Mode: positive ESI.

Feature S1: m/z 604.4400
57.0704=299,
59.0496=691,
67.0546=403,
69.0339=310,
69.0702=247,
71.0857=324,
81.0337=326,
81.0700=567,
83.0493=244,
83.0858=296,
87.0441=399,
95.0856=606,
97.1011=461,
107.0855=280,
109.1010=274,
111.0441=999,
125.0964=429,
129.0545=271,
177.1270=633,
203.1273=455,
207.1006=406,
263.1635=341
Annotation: Tentative composition C32H62NO9+. A better scan would help confirm this. (p = 0.71). RT 8.9 min.

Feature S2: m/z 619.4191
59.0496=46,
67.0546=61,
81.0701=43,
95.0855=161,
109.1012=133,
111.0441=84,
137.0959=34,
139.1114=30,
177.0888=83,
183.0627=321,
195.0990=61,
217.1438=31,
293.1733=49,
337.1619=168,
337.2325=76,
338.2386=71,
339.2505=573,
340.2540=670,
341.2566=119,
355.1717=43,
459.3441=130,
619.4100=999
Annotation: By mass alone: 111.0441 C6H7O2+, 109.1012 C8H13+, 95.0855 C7H11+, 67.0546 C5H7+, 59.0496 C3H7O+. Formula: undetermined. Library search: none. RT 8.9 min.

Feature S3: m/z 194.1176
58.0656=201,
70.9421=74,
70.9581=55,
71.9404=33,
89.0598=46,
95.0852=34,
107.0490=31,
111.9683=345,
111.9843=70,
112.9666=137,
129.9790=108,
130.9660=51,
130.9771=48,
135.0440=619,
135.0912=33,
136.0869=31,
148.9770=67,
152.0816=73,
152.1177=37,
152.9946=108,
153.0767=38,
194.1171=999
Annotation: Losses from the precursor: C3H9N to 135.0440. Assigned ions: 135.0440 C8H7O2+, 107.0490 C7H7O+, 95.0852 C7H11+, 58.0656 C3H8N+. Ion C11H16NO2+, likely [M]+ of C11H16NO2; structure open. RT 8.9 min.

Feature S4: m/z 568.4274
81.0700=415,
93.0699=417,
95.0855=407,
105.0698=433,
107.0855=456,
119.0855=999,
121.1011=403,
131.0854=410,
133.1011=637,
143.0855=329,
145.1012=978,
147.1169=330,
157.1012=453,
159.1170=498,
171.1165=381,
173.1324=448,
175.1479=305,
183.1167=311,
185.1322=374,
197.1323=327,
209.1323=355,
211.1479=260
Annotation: By mass alone: 159.1170 C12H15+, 145.1012 C11H13+, 133.1011 C10H13+, 119.0855 C9H11+, 107.0855 C8H11+. Tentative formulas, best first: C36H59NO2P+ (100% of fragment height). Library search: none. RT 8.9 min.

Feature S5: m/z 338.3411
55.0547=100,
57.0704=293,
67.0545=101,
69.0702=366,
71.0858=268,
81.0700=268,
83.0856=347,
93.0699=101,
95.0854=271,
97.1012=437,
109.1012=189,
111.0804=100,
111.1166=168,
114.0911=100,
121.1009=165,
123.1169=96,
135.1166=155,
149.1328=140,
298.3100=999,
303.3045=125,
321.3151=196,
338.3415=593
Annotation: Losses from the precursor: NH3 to 321.3151, H2O + NH3 to 303.3045. Assigned ions: 298.3100 C19H40NO+, 97.1012 C7H13+, 69.0702 C5H9+. Likely the lipid FA 22:1 amide (C22H43NO, [M+H]+). (p = 0.83). RT 9.0 min.

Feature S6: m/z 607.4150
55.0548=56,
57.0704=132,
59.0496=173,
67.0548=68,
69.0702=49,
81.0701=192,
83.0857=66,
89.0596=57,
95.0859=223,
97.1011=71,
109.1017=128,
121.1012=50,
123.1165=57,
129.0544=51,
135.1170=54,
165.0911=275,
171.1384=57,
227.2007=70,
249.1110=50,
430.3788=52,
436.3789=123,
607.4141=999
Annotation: By mass alone: 109.1017 C8H13+, 95.0859 C7H11+, 81.0701 C6H9+, 59.0496 C3H7O+, 57.0704 C4H9+. Tentative formulas, best first: C30H59N2O10+ (100% of fragment height). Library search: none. RT 9.0 min.

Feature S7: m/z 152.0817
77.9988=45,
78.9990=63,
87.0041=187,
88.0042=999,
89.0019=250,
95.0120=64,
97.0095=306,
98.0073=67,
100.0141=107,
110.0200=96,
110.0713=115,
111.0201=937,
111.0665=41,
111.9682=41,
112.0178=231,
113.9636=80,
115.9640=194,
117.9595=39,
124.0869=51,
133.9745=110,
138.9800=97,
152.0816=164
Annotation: Losses from the precursor: C2H2O to 110.0713. Tentative composition C7H10N3O+. This spectrum alone may not be enough to confirm it. Some main peaks are unassigned, so the spectrum may be mixed. RT 9.0 min.

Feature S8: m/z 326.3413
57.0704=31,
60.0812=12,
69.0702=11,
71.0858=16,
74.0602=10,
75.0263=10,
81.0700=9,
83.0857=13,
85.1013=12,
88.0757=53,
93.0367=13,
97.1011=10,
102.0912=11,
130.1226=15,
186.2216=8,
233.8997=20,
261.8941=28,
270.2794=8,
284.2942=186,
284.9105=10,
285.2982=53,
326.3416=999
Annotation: Losses from the precursor: C3H6 to 284.2942. Assigned ions: 284.2942 C18H38NO+, 88.0757 C4H10NO+. Ion C21H44NO+, likely [M+H]+ of C21H43NO; structure open. Class: Fatty Acyls. (p = 0.98). RT 9.0 min.
Chance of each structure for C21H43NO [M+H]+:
  N-propyloctadecanamide, CCCCCCCCCCCCCCCCCC(=O)NCCC: 7%
  N-propan-2-yloctadecanamide, CCCCCCCCCCCCCCCCCC(=O)NC(C)C: 6%
  henicosanamide, CCCCCCCCCCCCCCCCCCCCC(N)=O: 3%
  other: 84%

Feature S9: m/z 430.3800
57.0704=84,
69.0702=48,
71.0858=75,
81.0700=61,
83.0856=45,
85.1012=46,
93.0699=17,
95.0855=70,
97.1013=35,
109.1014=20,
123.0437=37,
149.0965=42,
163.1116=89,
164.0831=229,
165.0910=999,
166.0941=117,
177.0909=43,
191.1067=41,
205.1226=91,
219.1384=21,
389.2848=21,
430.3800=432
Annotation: By mass alone: 163.1116 C11H15O+, 95.0855 C7H11+, 81.0700 C6H9+, 71.0858 C5H11+, 57.0704 C4H9+. Tentative formulas, best first: C25H53NO2P+ (91% of fragment height). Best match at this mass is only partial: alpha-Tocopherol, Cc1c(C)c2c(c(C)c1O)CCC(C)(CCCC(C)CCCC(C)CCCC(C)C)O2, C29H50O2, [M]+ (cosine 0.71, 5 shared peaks). RT 9.0 min.

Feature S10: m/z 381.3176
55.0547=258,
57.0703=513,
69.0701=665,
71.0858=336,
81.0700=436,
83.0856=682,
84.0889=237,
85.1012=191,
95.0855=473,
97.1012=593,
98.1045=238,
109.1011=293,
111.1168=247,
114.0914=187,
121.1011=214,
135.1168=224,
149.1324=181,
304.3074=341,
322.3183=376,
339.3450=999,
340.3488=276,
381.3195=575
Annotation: By mass alone: 97.1012 C7H13+, 95.0855 C7H11+, 83.0856 C6H11+, 69.0701 C5H9+, 57.0703 C4H9+. Formula: undetermined. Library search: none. RT 9.0 min.

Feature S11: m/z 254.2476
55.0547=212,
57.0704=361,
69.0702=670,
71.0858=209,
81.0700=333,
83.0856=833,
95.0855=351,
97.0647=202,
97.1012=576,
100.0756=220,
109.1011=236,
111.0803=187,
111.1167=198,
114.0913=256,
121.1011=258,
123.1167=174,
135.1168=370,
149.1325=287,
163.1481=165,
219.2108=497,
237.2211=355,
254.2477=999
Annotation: Losses from the precursor: NH3 to 237.2211, H2O + NH3 to 219.2108. Assigned ions: 97.1012 C7H13+, 83.0856 C6H11+, 69.0702 C5H9+. Ion C16H32NO+, likely [M+H]+ of C16H31NO; structure open. (p = 0.75). RT 9.0 min.

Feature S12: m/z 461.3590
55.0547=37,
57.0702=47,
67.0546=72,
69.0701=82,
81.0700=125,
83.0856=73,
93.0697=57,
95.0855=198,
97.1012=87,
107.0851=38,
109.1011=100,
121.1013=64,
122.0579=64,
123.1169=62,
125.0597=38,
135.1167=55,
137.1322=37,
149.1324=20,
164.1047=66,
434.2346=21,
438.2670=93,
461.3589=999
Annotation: Fragments: 109.1011 C8H13+, 97.1012 C7H13+, 95.0855 C7H11+, 83.0856 C6H11+, 81.0700 C6H9+, 69.0701 C5H9+. Tentative composition C27H50NaO4+. (p = 0.50). RT 9.0 min.

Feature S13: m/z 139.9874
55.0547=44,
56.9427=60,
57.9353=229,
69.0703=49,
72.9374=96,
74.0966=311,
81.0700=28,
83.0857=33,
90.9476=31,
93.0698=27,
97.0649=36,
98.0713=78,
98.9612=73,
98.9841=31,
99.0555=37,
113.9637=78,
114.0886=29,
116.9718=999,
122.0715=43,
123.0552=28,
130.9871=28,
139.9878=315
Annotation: Formula: undetermined. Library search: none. RT 9.0 min.

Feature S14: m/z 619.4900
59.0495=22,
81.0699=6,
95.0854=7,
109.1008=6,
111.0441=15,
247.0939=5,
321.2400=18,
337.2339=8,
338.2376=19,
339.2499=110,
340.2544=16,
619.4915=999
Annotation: Tentative composition C36H68NaO6+. A better scan would help confirm this. (p = 0.86). RT 9.1 min.

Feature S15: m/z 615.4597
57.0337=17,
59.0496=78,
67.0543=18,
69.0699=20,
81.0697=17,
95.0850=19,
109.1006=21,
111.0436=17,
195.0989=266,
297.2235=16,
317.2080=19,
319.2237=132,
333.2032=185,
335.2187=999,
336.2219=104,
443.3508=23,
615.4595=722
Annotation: Tentative composition C36H64NaO6+. A better scan would help confirm this. (p = 0.78). RT 9.1 min.

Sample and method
Source: Mus musculus
MS platform: Q Exactive
Treatment: control (no sleep deprivation)
Extract: methanol-water (4:1)
Material: serum
Strain: C57BL/6N
Health: healthy
Method: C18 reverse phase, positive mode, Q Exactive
Project: ONR Primary - plasma
MassIVE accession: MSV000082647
